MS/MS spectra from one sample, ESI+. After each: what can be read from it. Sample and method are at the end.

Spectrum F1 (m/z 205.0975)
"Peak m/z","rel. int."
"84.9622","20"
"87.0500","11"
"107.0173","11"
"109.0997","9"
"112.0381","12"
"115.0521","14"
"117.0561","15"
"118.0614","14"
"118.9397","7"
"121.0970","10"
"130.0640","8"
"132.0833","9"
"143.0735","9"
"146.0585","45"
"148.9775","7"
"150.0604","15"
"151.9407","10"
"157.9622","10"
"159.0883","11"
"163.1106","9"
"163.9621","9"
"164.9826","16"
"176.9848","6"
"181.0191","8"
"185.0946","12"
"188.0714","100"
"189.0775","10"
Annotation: C11H13N2O2+; most likely C11H12N2O2 as [M+H]+. No structure assigned. Much of the strong signal is not assigned to this ion. It comes off at 128 s.

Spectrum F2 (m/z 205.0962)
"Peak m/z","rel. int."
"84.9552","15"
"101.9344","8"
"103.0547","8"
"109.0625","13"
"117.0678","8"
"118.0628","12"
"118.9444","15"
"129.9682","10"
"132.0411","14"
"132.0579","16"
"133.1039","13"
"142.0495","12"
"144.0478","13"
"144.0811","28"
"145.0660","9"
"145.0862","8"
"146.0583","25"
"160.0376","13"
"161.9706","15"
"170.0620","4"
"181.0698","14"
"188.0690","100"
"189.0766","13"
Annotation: Composition C11H13N2O2+; not identified further. A better scan would help confirm this. Much of the strong signal is not assigned to this ion. It comes off at 130 s.

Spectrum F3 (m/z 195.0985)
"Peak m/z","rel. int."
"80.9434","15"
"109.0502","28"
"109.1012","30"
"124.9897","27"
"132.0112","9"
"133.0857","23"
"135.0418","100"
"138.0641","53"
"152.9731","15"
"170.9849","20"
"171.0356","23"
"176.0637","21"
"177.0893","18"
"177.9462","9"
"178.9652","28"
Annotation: Low-mass fragments fit 133.0857 C6H13O3+, 109.1012 C8H13+. Tentative formulas, best first: C9H16NaO3+ 0.09. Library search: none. It comes off at 130 s.

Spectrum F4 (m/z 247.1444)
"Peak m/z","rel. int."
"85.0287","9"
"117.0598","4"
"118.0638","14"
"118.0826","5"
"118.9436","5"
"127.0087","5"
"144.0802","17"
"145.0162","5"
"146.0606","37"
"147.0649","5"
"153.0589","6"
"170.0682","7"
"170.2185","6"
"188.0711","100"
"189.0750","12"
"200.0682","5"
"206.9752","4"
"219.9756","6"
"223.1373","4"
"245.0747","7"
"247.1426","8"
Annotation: Composition C14H19N2O2+; not identified further. It comes off at 136 s.

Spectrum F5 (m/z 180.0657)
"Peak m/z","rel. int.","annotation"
"96.9386","4",""
"103.0742","4",""
"105.0324","100","C7H5O+ loss of C2H5NO2"
"106.0367","9",""
"120.0786","7",""
"145.0482","4",""
"165.0496","5",""
"180.0641","17","C9H10NO3+ precursor"
Annotation: Composition C9H10NO3+; not identified further. Class: Benzene and substituted derivatives. A better scan would help confirm this. (p = 0.98). It comes off at 137 s.

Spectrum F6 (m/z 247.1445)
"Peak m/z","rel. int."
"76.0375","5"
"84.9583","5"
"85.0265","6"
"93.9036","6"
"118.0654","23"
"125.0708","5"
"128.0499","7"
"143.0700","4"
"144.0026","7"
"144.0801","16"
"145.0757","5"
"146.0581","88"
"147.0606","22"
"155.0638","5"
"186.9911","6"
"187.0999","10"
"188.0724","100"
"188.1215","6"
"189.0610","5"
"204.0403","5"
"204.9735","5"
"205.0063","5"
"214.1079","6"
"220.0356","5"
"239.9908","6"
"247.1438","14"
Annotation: Composition C14H19N2O2+; not identified further. It comes off at 138 s.

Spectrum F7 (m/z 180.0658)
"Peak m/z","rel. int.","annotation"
"105.0325","100","C7H5O+ loss of C2H5NO2"
"106.0380","15",""
"123.0823","6",""
"180.0653","22","C9H10NO3+ precursor"
Annotation: Composition C9H10NO3+; not identified further. Class: Benzene and substituted derivatives. A better scan would help confirm this. (p = 0.97). It comes off at 139 s.

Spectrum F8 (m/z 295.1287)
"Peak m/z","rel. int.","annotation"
"83.9557","7",""
"84.0446","30","C4H6NO+"
"111.1159","5","C8H15+"
"119.0717","5",""
"120.0802","100","C8H10N+"
"124.9722","4",""
"130.0514","8",""
"130.9955","5",""
"149.0649","8",""
"155.1071","5","C9H15O2+"
"166.0862","51","C9H12NO2+"
"166.1182","8",""
"167.0806","5","C8H11N2O2+"
"173.9833","5",""
"174.0130","5",""
"187.0233","7",""
"187.0945","11",""
"207.0488","4",""
"232.0981","14",""
"240.1349","4",""
"250.1172","6",""
"265.0646","5",""
"278.1010","17","C14H16NO5+ loss of NH3"
"279.0048","4",""
"280.1165","5",""
"289.0172","5",""
"295.1281","25","C14H19N2O5+ precursor"
Annotation: [M+H]+ of C14H18N2O5; best candidate, uncertain: Glutamylphenylalanine, NC(CCC(=O)NC(Cc1ccccc1)C(=O)O)C(=O)O. (p = 0.56). It comes off at 139 s.
Structure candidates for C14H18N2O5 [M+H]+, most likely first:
- Glutamylphenylalanine, NC(CCC(=O)NC(Cc1ccccc1)C(=O)O)C(=O)O, p=0.56
- something else, p=0.44

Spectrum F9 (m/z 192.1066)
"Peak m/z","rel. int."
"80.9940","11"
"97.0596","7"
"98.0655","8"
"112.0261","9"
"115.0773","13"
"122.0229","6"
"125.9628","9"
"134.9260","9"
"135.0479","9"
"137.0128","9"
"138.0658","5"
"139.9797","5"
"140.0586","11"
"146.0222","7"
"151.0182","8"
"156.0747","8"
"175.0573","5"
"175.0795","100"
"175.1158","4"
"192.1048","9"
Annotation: Precursor loses NH3 to 175.0795. No confident formula. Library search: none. It comes off at 144 s.

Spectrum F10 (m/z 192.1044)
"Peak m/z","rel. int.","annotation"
"86.0947","6",""
"87.0266","6","C4H7S+"
"99.0034","7",""
"107.0509","7",""
"130.0406","6",""
"135.0170","7",""
"135.0435","4",""
"138.0656","28",""
"142.9825","5",""
"144.9572","9",""
"151.0250","4",""
"160.0781","6","C7H14NOS+ loss of CH4O"
"167.0082","6",""
"169.9461","5",""
"174.9874","5",""
"175.0773","100","C8H15O2S+ loss of NH3"
"176.0865","5",""
"177.1264","8",""
"183.0148","5",""
"185.0223","5",""
"192.1044","10","C8H18NO2S+ precursor"
Annotation: Tentative composition C8H18NO2S+. A better scan would help confirm this. (p = 0.74). It comes off at 145 s.

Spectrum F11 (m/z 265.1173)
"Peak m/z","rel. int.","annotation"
"84.0435","26","C4H6NO+"
"91.0575","16",""
"123.0491","10",""
"129.0649","10","C5H9N2O2+"
"130.0504","100","C5H8NO3+"
"131.0515","29",""
"136.0755","14","C8H10NO+"
"141.9959","8",""
"143.1058","11",""
"147.0722","6",""
"159.0070","13",""
"169.0515","8",""
"179.1069","8","C11H15O2+ loss of C2H2N2O2"
"187.0258","8",""
"188.0672","8",""
"188.1063","14","C12H14NO+ loss of CH3NO3"
"188.8969","8",""
"189.1101","6",""
"205.0845","10","C12H13O3+ loss of CH4N2O"
"231.0291","6",""
"231.2114","8",""
"248.1107","17",""
"249.1036","10",""
"249.1531","6",""
"265.1194","11","C13H17N2O4+ precursor"
Annotation: [M+H]+ of C13H16N2O4; a weak lead is Phenylacetylglutamine, NC(=O)CCC(NC(=O)Cc1ccccc1)C(=O)O or something close to it. Class: Carboxylic acids and derivatives. (p = 0.57). It comes off at 146 s.
Structure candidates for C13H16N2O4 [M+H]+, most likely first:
- Phenylacetylglutamine, NC(=O)CCC(NC(=O)Cc1ccccc1)C(=O)O, p=0.33
- something else, p=0.67

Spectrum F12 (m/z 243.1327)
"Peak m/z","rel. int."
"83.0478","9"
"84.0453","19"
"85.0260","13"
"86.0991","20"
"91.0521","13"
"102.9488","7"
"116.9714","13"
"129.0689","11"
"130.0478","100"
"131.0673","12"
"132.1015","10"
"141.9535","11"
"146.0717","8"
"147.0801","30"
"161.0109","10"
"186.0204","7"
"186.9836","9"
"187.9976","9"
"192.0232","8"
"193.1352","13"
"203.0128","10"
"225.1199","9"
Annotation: Composition C11H19N2O4+; not identified further. A better scan would help confirm this. Much of the strong signal is not assigned to this ion. It comes off at 147 s.

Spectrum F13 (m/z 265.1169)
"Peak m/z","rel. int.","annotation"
"84.0429","6",""
"91.0537","29","C7H7+"
"101.0664","5",""
"129.0643","20",""
"129.9837","4",""
"130.0500","100","C5H8NO3+"
"131.0517","9",""
"131.9336","5",""
"134.0023","5",""
"136.0790","16",""
"136.9301","4",""
"140.9891","4",""
"141.0200","5",""
"142.9797","5",""
"147.0764","10","C5H11N2O3+"
"169.0567","8",""
"183.0339","6",""
"204.0575","5",""
"219.1164","5",""
"223.0481","5",""
"227.0912","5",""
"237.0872","4","C11H13N2O4+ loss of C2H4"
"247.1064","10","C13H15N2O3+ loss of H2O"
"248.0934","12",""
"265.1161","8","C13H17N2O4+ precursor"
Annotation: [M+H]+ of C13H16N2O4; best candidate, uncertain: Phenylacetylglutamine, NC(=O)CCC(NC(=O)Cc1ccccc1)C(=O)O. Class: Carboxylic acids and derivatives. A better scan would help confirm this. (p = 0.52). It comes off at 148 s.
Structure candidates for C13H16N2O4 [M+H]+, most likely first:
- Phenylacetylglutamine, NC(=O)CCC(NC(=O)Cc1ccccc1)C(=O)O, p=0.52
- 2-[3-[(2-phenylacetyl)amino]propanoylamino]acetic acid, O=C(O)CNC(=O)CCNC(=O)Cc1ccccc1 (in silico), p=0.04
- something else, p=0.44

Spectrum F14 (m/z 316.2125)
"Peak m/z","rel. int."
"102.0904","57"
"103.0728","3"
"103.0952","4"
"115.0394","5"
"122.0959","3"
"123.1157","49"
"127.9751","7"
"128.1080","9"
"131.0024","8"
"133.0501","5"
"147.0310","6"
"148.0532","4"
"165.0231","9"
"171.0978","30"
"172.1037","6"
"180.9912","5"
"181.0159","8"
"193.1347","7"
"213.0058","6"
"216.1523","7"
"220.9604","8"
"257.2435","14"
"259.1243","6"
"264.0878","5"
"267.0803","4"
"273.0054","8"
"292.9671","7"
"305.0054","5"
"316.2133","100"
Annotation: Low-mass fragments fit 123.1157 C9H15+, 122.0959 C8H12N+, 115.0394 C5H7O3+. No confident formula. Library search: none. It comes off at 151 s.

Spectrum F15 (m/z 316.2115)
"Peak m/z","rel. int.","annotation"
"81.0700","7","C6H9+"
"82.0623","3",""
"102.0906","66","C5H12NO+"
"103.0950","4",""
"111.0791","3","C7H11O+"
"115.0230","3",""
"123.1163","23","C9H15+"
"128.1052","7",""
"133.0537","6",""
"147.0107","3",""
"151.0163","5",""
"162.9143","4",""
"163.0028","4",""
"168.0120","5",""
"169.0539","4",""
"171.0991","37",""
"172.0963","3","C8H14NO3+"
"177.0277","4",""
"181.0189","4",""
"183.9236","6",""
"184.1482","6",""
"185.0197","3",""
"205.0710","3",""
"211.0351","3",""
"214.9527","3",""
"223.1025","5",""
"227.0109","5",""
"235.0474","6",""
"237.1032","4",""
"250.7858","6",""
"255.9269","3",""
"281.0017","4",""
"314.1695","4",""
"316.2113","100","C16H30NO5+ precursor"
Annotation: C16H30NO5+; most likely C16H29NO5 as [M+H]+. No structure assigned. A better scan would help confirm this. (p = 0.74). It comes off at 152 s.
Structure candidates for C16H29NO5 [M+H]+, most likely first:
- COC(=O)CCC(=O)OCCN1C(C)(C)CC(O)CC1(C)C, p=0.16
- something else, p=0.84

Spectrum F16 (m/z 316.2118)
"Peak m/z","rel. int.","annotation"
"84.9652","4",""
"102.0912","88","C5H12NO+"
"103.0963","5",""
"104.0953","4",""
"123.1173","6","C9H15+"
"124.1199","8",""
"171.0998","12",""
"179.0251","4",""
"184.1725","4",""
"189.0745","4","C8H13O5+"
"218.9987","4",""
"223.9342","4",""
"233.0179","5",""
"247.1308","4",""
"278.7111","4",""
"286.1357","5",""
"316.2116","100","C16H30NO5+ precursor"
Annotation: C16H30NO5+; most likely C16H29NO5 as [M+H]+. No structure assigned. A better scan would help confirm this. (p = 0.74). It comes off at 153 s.
Structure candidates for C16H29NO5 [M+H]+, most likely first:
- COC(=O)CCC(=O)OCCN1C(C)(C)CC(O)CC1(C)C, p=0.16
- something else, p=0.84

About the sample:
Organism or sample type: Homo sapiens
Acquired on: maXis 4G
Preparation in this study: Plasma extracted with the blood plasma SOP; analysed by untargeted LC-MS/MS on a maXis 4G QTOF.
Material: blood plasma
Clinical group: healthy
Title: Nobel twin study blood plasma
MassIVE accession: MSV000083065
